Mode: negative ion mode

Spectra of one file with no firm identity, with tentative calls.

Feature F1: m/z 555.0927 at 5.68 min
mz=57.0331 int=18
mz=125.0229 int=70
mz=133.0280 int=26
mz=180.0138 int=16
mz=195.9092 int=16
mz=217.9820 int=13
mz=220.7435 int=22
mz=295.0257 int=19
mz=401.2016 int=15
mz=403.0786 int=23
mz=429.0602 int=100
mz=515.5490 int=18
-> Ion formula C30H19O11-; adduct and structure open. Much of the strong signal is not assigned to this ion.

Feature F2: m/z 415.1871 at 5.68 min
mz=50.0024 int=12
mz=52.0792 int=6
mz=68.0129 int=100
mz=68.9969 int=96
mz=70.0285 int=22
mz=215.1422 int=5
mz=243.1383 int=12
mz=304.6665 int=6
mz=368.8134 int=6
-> Ion formula probably C22H27N2O6-.

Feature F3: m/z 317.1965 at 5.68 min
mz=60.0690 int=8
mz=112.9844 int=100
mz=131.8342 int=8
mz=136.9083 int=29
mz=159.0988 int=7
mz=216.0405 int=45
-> Ion formula probably C16H29O6-. A better scan would help confirm this. Much of the strong signal is not assigned to this ion.

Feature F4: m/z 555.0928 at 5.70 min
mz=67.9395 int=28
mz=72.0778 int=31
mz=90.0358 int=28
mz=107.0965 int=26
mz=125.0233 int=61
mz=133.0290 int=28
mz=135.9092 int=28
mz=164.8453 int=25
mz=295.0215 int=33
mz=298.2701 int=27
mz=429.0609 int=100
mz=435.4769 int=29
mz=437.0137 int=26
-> Tentatively Fukugetin, O=C1c2c(O)cc(O)cc2OC(c2ccc(O)cc2)C1c1c(O)cc(O)c2c(=O)cc(-c3ccc(O)c(O)c3)oc12 or a related isomer (C30H20O11, [M-H]-). Much of the strong signal is not assigned to this ion.

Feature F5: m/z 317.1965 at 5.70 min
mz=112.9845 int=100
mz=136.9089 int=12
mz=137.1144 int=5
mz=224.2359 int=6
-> Ion formula probably C16H29O6-. Much of the strong signal is not assigned to this ion.

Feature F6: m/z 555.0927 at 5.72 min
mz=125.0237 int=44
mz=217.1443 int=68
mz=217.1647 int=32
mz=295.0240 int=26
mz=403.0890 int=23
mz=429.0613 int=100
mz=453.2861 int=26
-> Tentatively Fukugetin, O=C1c2c(O)cc(O)cc2OC(c2ccc(O)cc2)C1c1c(O)cc(O)c2c(=O)cc(-c3ccc(O)c(O)c3)oc12 (C30H20O11, [M-H]-). Likely class: Flavonoids.
Fragment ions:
  429.0613 = C24H13O8-
  125.0237 = C6H5O3-
Chance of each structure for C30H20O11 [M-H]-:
  0.52 Fukugetin, O=C1c2c(O)cc(O)cc2OC(c2ccc(O)cc2)C1c1c(O)cc(O)c2c(=O)cc(-c3ccc(O)c(O)c3)oc12
  0.03 Garcinianin, O=C1c2c(O)cc(O)cc2OC(c2ccc(O)cc2)C1c1c(O)cc(O)c2c(=O)c(O)c(-c3ccc(O)cc3)oc12
  0.03 3'-Hydroxy-Volkensiflavon, O=C1c2c(O)cc(O)cc2OC(c2ccc(O)c(O)c2)C1c1c(O)cc(O)c2c(=O)cc(-c3ccc(O)cc3)oc12
  0.42 none of these

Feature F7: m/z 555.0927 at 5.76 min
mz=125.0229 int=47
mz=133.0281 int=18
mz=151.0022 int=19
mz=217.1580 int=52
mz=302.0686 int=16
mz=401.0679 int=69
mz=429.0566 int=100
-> Ion formula C30H19O11-; adduct and structure open. Much of the strong signal is not assigned to this ion.

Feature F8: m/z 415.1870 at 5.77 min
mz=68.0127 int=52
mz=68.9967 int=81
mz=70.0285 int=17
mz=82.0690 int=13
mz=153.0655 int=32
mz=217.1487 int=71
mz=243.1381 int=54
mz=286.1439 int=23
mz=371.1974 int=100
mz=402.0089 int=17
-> Tentatively CC1C=CC2CCCCC2C1c1cc(NC(CCC(N)=O)C(=O)O)c(C=O)c(=O)o1 (C22H28N2O6, [M-H]-).

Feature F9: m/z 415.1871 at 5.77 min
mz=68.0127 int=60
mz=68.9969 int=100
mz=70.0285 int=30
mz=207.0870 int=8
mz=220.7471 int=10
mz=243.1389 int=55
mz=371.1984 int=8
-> Ion formula probably C22H27N2O6-.

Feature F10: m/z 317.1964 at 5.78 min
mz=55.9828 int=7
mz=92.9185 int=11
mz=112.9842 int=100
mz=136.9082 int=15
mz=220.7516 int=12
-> Ion formula probably C16H29O6-. A better scan would help confirm this. Much of the strong signal is not assigned to this ion.

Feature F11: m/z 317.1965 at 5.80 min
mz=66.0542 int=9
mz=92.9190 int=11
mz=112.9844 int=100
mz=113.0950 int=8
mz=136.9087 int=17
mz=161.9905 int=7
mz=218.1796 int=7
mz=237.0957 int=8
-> Ion formula probably C16H29O6-. A better scan would help confirm this. Much of the strong signal is not assigned to this ion.

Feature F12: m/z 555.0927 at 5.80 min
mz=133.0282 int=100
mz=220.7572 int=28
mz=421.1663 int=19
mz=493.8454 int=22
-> Ion formula C30H19O11-; adduct and structure open. A better scan would help confirm this.

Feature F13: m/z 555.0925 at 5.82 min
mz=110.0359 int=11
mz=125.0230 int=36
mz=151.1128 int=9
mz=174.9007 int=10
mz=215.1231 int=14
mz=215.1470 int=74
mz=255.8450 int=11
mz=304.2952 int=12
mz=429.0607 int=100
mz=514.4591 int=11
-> Ion formula C30H19O11-; adduct and structure open.

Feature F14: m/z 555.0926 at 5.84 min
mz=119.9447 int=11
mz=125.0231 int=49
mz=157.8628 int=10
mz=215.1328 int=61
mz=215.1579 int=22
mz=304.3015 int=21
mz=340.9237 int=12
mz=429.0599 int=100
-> Ion formula C30H19O11-; adduct and structure open. A better scan would help confirm this.

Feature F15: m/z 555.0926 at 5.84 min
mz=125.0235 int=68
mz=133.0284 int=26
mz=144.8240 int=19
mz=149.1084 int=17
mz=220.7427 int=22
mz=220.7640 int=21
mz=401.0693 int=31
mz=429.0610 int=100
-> Likely Fukugetin, O=C1c2c(O)cc(O)cc2OC(c2ccc(O)cc2)C1c1c(O)cc(O)c2c(=O)cc(-c3ccc(O)c(O)c3)oc12 or a close isomer (C30H20O11, [M-H]-). Likely class: Flavonoids.
Fragment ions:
  429.0610 = C24H13O8-
  125.0235 = C6H5O3-
Chance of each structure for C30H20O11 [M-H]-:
  0.31 Fukugetin, O=C1c2c(O)cc(O)cc2OC(c2ccc(O)cc2)C1c1c(O)cc(O)c2c(=O)cc(-c3ccc(O)c(O)c3)oc12
  0.11 3'-Hydroxy-Volkensiflavon, O=C1c2c(O)cc(O)cc2OC(c2ccc(O)c(O)c2)C1c1c(O)cc(O)c2c(=O)cc(-c3ccc(O)cc3)oc12
  0.58 none of these
